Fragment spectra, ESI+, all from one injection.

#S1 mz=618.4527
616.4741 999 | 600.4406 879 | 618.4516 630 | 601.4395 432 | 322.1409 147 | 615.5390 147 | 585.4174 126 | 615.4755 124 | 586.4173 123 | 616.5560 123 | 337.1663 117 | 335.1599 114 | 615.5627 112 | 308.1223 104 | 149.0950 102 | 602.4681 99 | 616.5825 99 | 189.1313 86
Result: Best ion formula, uncertain: C40H60NO4+. A better scan would help confirm this. Eluted at 12.6 min.

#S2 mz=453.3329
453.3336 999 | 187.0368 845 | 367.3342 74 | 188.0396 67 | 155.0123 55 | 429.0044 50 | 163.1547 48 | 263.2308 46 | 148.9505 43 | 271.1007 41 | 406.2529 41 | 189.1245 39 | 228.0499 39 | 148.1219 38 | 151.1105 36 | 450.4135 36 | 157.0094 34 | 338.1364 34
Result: Best ion formula, uncertain: C30H45O3+. A better scan would help confirm this. Eluted at 12.7 min.

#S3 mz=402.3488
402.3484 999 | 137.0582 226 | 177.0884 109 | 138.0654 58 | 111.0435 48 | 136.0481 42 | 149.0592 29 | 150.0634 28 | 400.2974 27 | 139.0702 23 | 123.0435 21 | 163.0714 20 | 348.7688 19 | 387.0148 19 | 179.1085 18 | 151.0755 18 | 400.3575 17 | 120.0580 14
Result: Low-mass fragments fit 151.0755 C9H11O2+, 138.0654 C6H8N3O+, 123.0435 C7H7O2+. Formula: undetermined. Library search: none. Eluted at 12.7 min.

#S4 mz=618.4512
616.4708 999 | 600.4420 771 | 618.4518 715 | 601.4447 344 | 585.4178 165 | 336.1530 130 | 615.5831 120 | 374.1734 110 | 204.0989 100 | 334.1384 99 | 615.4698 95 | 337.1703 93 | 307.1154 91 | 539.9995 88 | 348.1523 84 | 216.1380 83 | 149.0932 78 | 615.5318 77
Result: Best ion formula, uncertain: C40H60NO4+. A better scan would help confirm this. Eluted at 12.7 min.

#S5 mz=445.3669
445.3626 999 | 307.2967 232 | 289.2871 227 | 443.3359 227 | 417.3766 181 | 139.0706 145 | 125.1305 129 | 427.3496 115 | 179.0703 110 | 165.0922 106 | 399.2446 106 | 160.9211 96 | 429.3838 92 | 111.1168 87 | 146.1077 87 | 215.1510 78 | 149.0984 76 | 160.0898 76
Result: Low-mass fragments fit 111.1168 C8H15+. Formula: undetermined. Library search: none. Eluted at 12.7 min.

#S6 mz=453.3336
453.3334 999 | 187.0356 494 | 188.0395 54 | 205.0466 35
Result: Best ion formula, uncertain: C30H45O3+. A better scan would help confirm this. Eluted at 12.7 min.

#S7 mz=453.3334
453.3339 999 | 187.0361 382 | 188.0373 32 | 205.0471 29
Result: Best ion formula, uncertain: C28H46NaO3+. Eluted at 12.7 min.
Fragment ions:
187.0361: C9H8NaO3+
453.3339: C28H46NaO3+ precursor
Chance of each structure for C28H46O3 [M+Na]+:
Cc1c(O)cc2c(c1C=O)OC(C)(CCCC(C)CCCC(C)CCCC(C)C)CC2, p=0.11
Cc1cc(O)c(C=O)c2c1OC(C)(CCCC(C)CCCC(C)CCCC(C)C)CC2, p=0.10
CC(=O)c1c(O)ccc2c1OC(C)(CCCC(C)CCCC(C)CCCC(C)C)CC2, p=0.06
CC(=O)c1cc2c(cc1O)OC(C)(CCCC(C)CCCC(C)CCCC(C)C)CC2, p=0.04
other, p=0.69

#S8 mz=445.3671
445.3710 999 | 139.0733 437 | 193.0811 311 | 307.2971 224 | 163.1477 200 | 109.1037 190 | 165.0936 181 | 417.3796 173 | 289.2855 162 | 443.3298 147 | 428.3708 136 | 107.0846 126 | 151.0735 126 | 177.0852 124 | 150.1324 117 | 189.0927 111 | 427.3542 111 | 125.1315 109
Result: Neutral losses: H2O to 427.3542. Low-mass fragments fit 163.1477 C12H19+, 125.1315 C9H17+, 107.0846 C8H11+. Formula: undetermined. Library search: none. Eluted at 12.7 min.

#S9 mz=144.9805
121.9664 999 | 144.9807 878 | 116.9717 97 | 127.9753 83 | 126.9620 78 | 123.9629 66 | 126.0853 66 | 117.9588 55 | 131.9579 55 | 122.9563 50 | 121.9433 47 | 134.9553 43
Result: Reads as inorganic or metal-containing ion. Eluted at 12.7 min.

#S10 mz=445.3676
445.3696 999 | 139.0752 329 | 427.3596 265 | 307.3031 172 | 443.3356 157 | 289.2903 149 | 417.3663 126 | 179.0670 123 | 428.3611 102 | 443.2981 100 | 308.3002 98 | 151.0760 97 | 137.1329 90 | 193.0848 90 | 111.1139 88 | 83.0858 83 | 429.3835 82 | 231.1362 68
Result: Low-mass fragments fit 83.0858 C6H11+. Formula: undetermined. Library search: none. Eluted at 12.7 min.

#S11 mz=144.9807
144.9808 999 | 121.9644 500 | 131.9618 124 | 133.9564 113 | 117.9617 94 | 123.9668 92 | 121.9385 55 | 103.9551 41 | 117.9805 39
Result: Reads as inorganic or metal-containing ion. Eluted at 12.7 min.

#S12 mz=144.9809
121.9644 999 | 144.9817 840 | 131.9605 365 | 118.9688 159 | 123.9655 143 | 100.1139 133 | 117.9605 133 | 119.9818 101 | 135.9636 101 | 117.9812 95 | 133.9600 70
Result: Reads as inorganic or metal-containing ion. Eluted at 12.7 min.

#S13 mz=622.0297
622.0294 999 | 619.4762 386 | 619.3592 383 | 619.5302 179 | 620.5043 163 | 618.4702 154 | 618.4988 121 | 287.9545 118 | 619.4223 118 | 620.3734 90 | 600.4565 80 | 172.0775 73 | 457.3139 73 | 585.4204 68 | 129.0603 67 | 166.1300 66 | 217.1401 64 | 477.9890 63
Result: Formula: undetermined. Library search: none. Eluted at 12.8 min.

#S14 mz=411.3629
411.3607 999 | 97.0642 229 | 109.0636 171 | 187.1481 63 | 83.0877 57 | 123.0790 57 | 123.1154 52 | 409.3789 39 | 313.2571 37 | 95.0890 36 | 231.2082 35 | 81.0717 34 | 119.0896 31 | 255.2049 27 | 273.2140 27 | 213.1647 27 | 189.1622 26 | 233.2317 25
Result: Best ion formula, uncertain: C29H47O+. A better scan would help confirm this. Eluted at 12.9 min.
Fragment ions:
97.0642: C6H9O+
109.0636: C7H9O+
123.0790: C8H11O+
123.1154: C9H15+
187.1481: C14H19+
189.1622: C14H21+
411.3607: C29H47O+ precursor
Chance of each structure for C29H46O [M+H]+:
C=C(CCC(C)C1CCC2C3CCC4=CC(=O)CCC4(C)C3CCC12C)C(C)(C)C, p=0.06
Stigmasta-4,22-dien-3-one, CCC(C=CC(C)C1CCC2C3CCC4=CC(=O)CCC4(C)C3CCC12C)C(C)C, p=0.05
CC(C)=C(C)CCC(C)C1CCC2C3C(C)CC4=CC(=O)CCC4(C)C3CCC12C, p=0.05
C=C(C)C(C)(C)CCC(C)C1CCC2C3CCC4=CC(=O)CCC4(C)C3CCC12C, p=0.04
C=C(CCC(C)C1CCC2C3CCC4=CC(=O)CCC4(C)C3CCC12C)C(C)CC, p=0.03
other, p=0.77

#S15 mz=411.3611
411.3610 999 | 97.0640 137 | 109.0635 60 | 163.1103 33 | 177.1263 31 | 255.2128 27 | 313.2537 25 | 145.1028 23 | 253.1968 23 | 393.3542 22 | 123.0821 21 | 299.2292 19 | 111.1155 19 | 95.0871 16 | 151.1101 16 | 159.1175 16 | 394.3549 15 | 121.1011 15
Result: Best ion formula, uncertain: C29H47O+. Eluted at 12.9 min.
Fragment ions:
97.0640: C6H9O+
109.0635: C7H9O+
111.1155: C8H15+
121.1011: C9H13+
151.1101: C10H15O+
163.1103: C11H15O+
177.1263: C12H17O+
411.3610: C29H47O+ precursor
Chance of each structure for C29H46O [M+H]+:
Stigmasta-4,22-dien-3-one, CCC(C=CC(C)C1CCC2C3CCC4=CC(=O)CCC4(C)C3CCC12C)C(C)C, p=0.14
C=C(CCC(C)C1CCC2C3CCC4=CC(=O)CCC4(C)C3CCC12C)C(C)(C)C, p=0.08
CCC(=CCC(C)C)C(C)C1CCC2C3CCC4=CC(=O)CCC4(C)C3CCC12C, p=0.07
C=C(C)C(C)(C)CCC(C)C1CCC2C3CCC4=CC(=O)CCC4(C)C3CCC12C, p=0.06
CC=C(CCC(C)C1CCC2C3CCC4=CC(=O)CCC4(C)C3CCC12C)C(C)C, p=0.04
other, p=0.61

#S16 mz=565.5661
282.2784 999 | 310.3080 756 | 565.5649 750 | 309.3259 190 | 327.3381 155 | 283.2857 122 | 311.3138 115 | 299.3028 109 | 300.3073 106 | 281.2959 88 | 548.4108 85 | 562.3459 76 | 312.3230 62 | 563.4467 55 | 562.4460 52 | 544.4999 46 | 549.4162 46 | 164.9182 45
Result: [M+H]+ of C36H72N2O2; probably N-[2-(hexadecanoylamino)ethyl]octadecanamide, CCCCCCCCCCCCCCCCCC(=O)NCCNC(=O)CCCCCCCCCCCCCCC or a near isomer. Likely class: Fatty Acyls. A better scan would help confirm this. Eluted at 12.9 min.
Fragment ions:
282.2784: C18H36NO+
299.3028: C18H39N2O+
309.3259: C20H41N2+
310.3080: C20H40NO+
312.3230: C20H42NO+
565.5649: C36H73N2O2+ precursor
Chance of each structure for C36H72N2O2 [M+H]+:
N-[2-(hexadecanoylamino)ethyl]octadecanamide, CCCCCCCCCCCCCCCCCC(=O)NCCNC(=O)CCCCCCCCCCCCCCC, p=0.74
other, p=0.26

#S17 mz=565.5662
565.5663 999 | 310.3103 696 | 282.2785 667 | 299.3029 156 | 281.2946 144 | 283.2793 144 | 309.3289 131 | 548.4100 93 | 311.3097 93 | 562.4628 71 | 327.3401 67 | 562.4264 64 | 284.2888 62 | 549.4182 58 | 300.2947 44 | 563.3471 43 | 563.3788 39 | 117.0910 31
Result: Ion C36H73N2O2+, likely [M+H]+ of C36H72N2O2; structure open. Eluted at 12.9 min.
Fragment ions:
117.0910: C6H13O2+
281.2946: C18H37N2+
282.2785: C18H36NO+
299.3029: C18H39N2O+
310.3103: C20H40NO+
565.5663: C36H73N2O2+ precursor
Chance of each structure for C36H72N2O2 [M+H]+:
N-[2-(hexadecanoylamino)ethyl]octadecanamide, CCCCCCCCCCCCCCCCCC(=O)NCCNC(=O)CCCCCCCCCCCCCCC, p=0.21
N-[4-(hexadecanoylamino)butyl]hexadecanamide, CCCCCCCCCCCCCCCC(=O)NCCCCNC(=O)CCCCCCCCCCCCCCC, p=0.07
other, p=0.72

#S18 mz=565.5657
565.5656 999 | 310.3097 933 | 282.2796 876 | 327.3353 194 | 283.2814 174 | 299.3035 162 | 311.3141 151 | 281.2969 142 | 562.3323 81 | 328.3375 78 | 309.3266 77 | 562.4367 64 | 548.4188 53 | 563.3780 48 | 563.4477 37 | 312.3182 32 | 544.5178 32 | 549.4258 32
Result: Ion formula C36H73N2O2+; adduct and structure open. A better scan would help confirm this. Eluted at 13.0 min.

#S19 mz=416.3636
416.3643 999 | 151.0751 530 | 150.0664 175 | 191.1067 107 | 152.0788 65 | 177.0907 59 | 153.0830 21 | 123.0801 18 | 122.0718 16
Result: Tentative formulas, best first: C24H51NO2P+, score 0.12. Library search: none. Eluted at 13.0 min.

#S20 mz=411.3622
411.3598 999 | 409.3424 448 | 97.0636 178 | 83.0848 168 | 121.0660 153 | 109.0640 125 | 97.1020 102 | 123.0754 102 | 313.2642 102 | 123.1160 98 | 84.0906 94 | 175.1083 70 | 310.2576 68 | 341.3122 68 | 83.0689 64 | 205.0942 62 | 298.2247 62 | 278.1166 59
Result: Best ion formula, uncertain: C29H47O+. A better scan would help confirm this. Eluted at 13.0 min.

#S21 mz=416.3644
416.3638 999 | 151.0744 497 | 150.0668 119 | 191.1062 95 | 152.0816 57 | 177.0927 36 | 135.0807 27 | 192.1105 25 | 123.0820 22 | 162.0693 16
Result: Low-mass fragments fit 135.0807 C9H11O+. Tentative formulas, best first: C24H51NO2P+, score 0.13. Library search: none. Eluted at 13.0 min.

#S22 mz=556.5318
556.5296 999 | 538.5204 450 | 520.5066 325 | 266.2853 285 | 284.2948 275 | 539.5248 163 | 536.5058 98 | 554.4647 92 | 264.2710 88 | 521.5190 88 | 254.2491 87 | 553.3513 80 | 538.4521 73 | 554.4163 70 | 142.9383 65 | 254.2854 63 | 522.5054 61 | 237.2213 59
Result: Ion formula C34H70NO4+; adduct and structure open. A better scan would help confirm this. Eluted at 13.0 min.

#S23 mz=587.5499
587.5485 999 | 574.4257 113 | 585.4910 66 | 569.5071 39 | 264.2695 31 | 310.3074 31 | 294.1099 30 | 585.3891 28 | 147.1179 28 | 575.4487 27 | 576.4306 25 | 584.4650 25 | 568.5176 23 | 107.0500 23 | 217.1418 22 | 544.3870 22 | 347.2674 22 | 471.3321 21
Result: Best ion formula, uncertain: C36H72N2NaO2+. This ion alone may not settle the call. Eluted at 13.0 min.

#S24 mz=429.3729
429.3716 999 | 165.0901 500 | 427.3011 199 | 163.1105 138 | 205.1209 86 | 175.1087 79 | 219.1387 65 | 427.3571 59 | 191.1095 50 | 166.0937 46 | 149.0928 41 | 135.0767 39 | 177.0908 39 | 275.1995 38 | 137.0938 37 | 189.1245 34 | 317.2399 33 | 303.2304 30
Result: Ion formula C29H49O2+; adduct and structure open. A better scan would help confirm this. Eluted at 13.0 min.
Fragment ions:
163.1105: C11H15O+
165.0901: C10H13O2+
177.0908: C11H13O2+
205.1209: C13H17O2+
275.1995: C18H27O2+ loss of C11H22
303.2304: C20H31O2+ loss of C9H18
429.3716: C29H49O2+ precursor

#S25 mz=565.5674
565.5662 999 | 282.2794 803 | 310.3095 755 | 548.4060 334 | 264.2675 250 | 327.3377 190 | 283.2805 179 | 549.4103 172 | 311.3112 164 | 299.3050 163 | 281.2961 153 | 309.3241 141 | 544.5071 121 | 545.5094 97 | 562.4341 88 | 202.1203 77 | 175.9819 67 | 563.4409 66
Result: Ion formula C36H73N2O2+; adduct and structure open. A better scan would help confirm this. Eluted at 13.1 min.

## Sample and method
Source: Mus musculus
MS platform: maXis
Sample metadata: treatment: control with PIC; material: feces
Data set: CalTech murine model autism study
Repository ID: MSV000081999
